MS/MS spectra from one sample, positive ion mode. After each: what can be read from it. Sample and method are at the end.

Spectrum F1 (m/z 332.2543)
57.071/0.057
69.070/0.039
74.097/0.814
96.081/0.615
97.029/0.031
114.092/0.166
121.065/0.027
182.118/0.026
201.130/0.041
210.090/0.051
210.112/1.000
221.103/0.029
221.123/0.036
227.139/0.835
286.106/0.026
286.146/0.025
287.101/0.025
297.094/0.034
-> By mass alone: 114.092 C6H12NO+, 96.081 C6H10N+, 74.097 C4H12N+. Elutes at 151 s.

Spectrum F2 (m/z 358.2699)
69.071/0.067 = C5H9+
74.097/0.066 = C4H12N+
79.055/0.035 = C6H7+
96.081/0.167 = C6H10N+
100.076/0.409 = C5H10NO+
100.112/0.064 = C6H14N+
113.108/0.045 = C6H13N2+
114.092/0.605 = C6H12NO+
115.076/0.323 = C6H11O2+
132.102/0.251 = C6H14NO2+
209.165/0.091 = C12H21N2O+
213.159/0.048
227.175/0.232 = C12H23N2O2+
228.159/0.755 = C12H22NO3+
245.186/0.465 = C12H25N2O3+
340.259/0.095 = C18H34N3O3+ (H2O lost)
341.243/0.261
358.270/1.000 = C18H36N3O4+ (precursor)
-> Tentatively 6-[6-(6-aminohexanoylamino)hexanoylamino]hexanoic acid, NCCCCCC(=O)NCCCCCC(=O)NCCCCCC(=O)O (C18H35N3O4, [M+H]+). Elutes at 149 s.
Chance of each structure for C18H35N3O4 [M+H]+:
6-[6-(6-aminohexanoylamino)hexanoylamino]hexanoic acid, NCCCCCC(=O)NCCCCCC(=O)NCCCCCC(=O)O: 69%
something else: 31%

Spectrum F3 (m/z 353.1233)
74.097/0.631
157.102/0.414 = C12H13+
159.080/0.401 = C11H11O+
173.096/0.532 = C12H13O+
187.075/0.397 = C12H11O2+
189.091/0.370 = C12H13O2+
201.091/0.508 = C13H13O2+
215.107/0.379 = C14H15O2+
229.087/0.381 = C14H13O3+
243.103/0.511 = C15H15O3+
247.098/0.477 = C14H15O4+
261.115/0.440
271.097/0.396 = C16H15O4+ (CH6O4 lost)
289.111/0.637
307.124/0.568
317.108/0.445
335.121/1.000
353.122/0.934 = C17H21O8+ (precursor)
-> Ion C17H21O8+, likely [M+H]+ of C17H20O8; structure open. Elutes at 155 s.

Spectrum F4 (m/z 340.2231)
69.071/0.063 = C5H9+
74.097/0.065 = C4H12N+
79.055/0.021
96.081/1.000 = C6H10N+
97.029/0.061 = C5H5O2+
113.108/0.023
114.092/0.542 = C6H12NO+
131.118/0.112 = C6H15N2O+
182.118/0.208 = C10H16NO2+
209.129/0.070 = C11H17N2O2+
209.164/0.050
210.113/0.768 = C11H16NO3+
227.175/0.032
294.136/0.021
322.129/0.028
322.250/0.027
323.197/0.023
340.218/0.104
-> [M+H]+ of C17H29N3O4; a weak lead is 6-[6-[[(Z)-4-oxopent-2-enoyl]amino]hexanoylamino]hexanamide, CC(=O)C=CC(=O)NCCCCCC(=O)NCCCCCC(N)=O or something close to it. Elutes at 159 s.
Chance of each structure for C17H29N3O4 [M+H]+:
6-[6-[[(Z)-4-oxopent-2-enoyl]amino]hexanoylamino]hexanamide, CC(=O)C=CC(=O)NCCCCCC(=O)NCCCCCC(N)=O: 42%
something else: 58%

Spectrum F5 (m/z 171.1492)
55.055/0.086 = C4H7+
72.045/0.858 = C3H6NO+ (C6H13N lost)
81.070/0.053 = C6H9+ (C3H10N2O lost)
83.050/0.075 = C5H7O+ (C4H12N2 lost)
83.086/0.216 = C6H11+ (C3H8N2O lost)
89.071/1.000 = C3H9N2O+ (C6H10 lost)
89.940/0.054
97.029/0.088
97.065/0.047 = C6H9O+ (C3H10N2 lost)
109.065/0.103
111.044/0.294
125.060/0.264
130.966/0.050
143.085/0.078
148.977/0.112
153.055/0.583
156.093/0.065
171.149/0.862 = C9H19N2O+ (precursor)
-> Ion C9H19N2O+, likely [M+H]+ of C9H18N2O; structure open. A better scan would help confirm this. Elutes at 149 s.

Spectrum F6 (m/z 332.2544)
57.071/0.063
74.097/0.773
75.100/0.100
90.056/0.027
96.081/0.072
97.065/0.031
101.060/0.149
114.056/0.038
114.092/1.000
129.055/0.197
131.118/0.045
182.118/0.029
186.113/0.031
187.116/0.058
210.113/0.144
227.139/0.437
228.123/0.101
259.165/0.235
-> By mass alone: 129.055 C6H9O3+, 114.092 C6H12NO+, 101.060 C5H9O2+, 96.081 C6H10N+, 74.097 C4H12N+. Tentative formulas, best first: C16H34N3O4+ (score 0.39, explains 65%). Elutes at 156 s.

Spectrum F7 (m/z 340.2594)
57.071/0.050 = C4H9+
69.071/0.206 = C5H9+
74.097/0.746 = C4H12N+
79.055/0.049 = C6H7+
96.081/0.841 = C6H10N+
97.065/0.049 = C6H9O+
113.108/0.327 = C6H13N2+
114.092/1.000 = C6H12NO+
115.076/0.041 = C6H11O2+
182.118/0.058 = C10H16NO2+
209.165/0.841 = C12H21N2O+
210.113/0.131 = C11H16NO3+
226.191/0.089 = C12H24N3O+
227.175/0.525 = C12H23N2O2+
228.159/0.076 = C12H22NO3+
322.129/0.030
322.249/0.478
340.258/0.857 = C18H34N3O3+ (precursor)
-> Tentatively O=C1CCCCCNC(=O)CCCCCNC(=O)CCCCCN1 (C18H33N3O3, [M+H]+). Elutes at 154 s.
Chance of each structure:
O=C1CCCCCNC(=O)CCCCCNC(=O)CCCCCN1 as [M+H]+: 68%
6-[6-(6-aminohexanoylamino)hexanoylamino]hexanoic acid, NCCCCCC(=O)NCCCCCC(=O)NCCCCCC(=O)O as [M+H-H2O]+: 5%
something else: 27%

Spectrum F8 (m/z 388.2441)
70.066/0.027
74.097/0.290 = C4H12N+
89.060/0.038
96.082/0.065 = C6H10N+
99.045/0.034
114.092/1.000 = C6H12NO+
131.118/0.124 = C6H15N2O+
152.107/0.056 = C9H14NO+
176.108/0.037
194.118/0.143 = C11H16NO2+
219.847/0.054
227.175/0.159 = C12H23N2O2+
235.098/0.027
244.202/0.171 = C12H26N3O2+
324.229/0.039
325.212/0.037
353.124/0.027
370.233/0.057
-> Ion C18H34N3O6+, likely [M+H]+ of C18H33N3O6; structure open. A better scan would help confirm this. Elutes at 151 s.

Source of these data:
Source given for the study: environmental samples
Instrument: Q Exactive HF
Preparation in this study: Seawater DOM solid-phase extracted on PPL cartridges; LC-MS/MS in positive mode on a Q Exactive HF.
Sample metadata: method: LC-MS/MS positive mode, Q Exactive HF; extract: PPL solid-phase extraction; material: seawater dissolved organic matter; setting: incubation experiment E1
Dataset: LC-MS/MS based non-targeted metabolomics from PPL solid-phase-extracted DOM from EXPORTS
